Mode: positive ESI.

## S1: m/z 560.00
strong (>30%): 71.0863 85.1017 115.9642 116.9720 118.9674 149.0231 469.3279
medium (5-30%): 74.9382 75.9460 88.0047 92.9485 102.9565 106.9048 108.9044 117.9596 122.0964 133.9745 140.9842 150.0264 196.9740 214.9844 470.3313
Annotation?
By mass alone: 122.0964 C8H12N+, 85.1017 C6H13+, 71.0863 C5H11+. RT = 3203 s

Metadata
Acquired on: Q Exactive
Material: sewage sludge
Dataset: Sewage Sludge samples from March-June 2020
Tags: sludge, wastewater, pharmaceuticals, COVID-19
